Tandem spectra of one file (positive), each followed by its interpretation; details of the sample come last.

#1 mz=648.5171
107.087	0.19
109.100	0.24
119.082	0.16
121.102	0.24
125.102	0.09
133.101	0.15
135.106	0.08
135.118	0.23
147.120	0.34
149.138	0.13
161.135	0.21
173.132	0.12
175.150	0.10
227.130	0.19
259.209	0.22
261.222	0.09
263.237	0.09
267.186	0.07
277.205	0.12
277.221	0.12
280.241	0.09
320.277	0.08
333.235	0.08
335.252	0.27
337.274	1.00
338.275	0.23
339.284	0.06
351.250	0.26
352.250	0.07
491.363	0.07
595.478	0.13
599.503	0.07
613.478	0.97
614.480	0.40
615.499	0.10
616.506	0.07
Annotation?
The ion is C39H70NO6+. A better scan would help confirm this. tR 240 s. CE 20.

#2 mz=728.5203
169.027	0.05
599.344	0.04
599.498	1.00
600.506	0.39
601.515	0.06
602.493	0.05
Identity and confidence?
Tentatively CCCCCC=CCC=CCCCCCCCC(=O)OCC(COP(=O)(O)OC)OC(=O)CCCCCCCC=CCC=CCCCCC or a related isomer (C40H71O8P, [M+NH4]+). tR 240 s. CE 20.
Peak formulas, by exact mass: 602.493 C34H69NO5P+ (loss of C6H6O3)
Possible structures for C40H71O8P [M+NH4]+ (probability): CCCCCC=CCC=CCCCCCCCC(=O)OCC(COP(=O)(O)OC)OC(=O)CCCCCCCC=CCC=CCCCCC, p=64%; something else, p=36%

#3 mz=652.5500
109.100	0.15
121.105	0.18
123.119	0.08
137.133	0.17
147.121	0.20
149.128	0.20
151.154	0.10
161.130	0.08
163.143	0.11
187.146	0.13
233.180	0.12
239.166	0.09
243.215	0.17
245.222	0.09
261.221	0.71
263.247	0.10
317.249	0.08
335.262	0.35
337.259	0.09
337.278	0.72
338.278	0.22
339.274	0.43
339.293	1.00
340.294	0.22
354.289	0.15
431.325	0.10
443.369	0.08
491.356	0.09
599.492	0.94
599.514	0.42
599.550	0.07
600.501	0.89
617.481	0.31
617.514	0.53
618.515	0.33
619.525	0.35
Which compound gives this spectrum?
Tentative composition C39H74NO6+. tR 240 s. CE 20.
Peak formulas, by exact mass: 109.100 C8H13+; 137.133 C10H17+; 239.166 C14H23O3+; 261.221 C18H29O+; 317.249 C21H33O2+; 335.262 C24H33N+•; 337.259 C17H37O6+; 337.278 C24H35N+•; 339.293 C24H37N+•; 600.501 C38H66NO4+ (loss of CH8O2); 617.514 C39H69O5+ (loss of H2O + NH3)

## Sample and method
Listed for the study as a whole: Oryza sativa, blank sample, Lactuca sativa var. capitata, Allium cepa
Instrument: Waters Xevo G2 Q-Tof
This injection: organism: Glycine max; tissue: seed
Project: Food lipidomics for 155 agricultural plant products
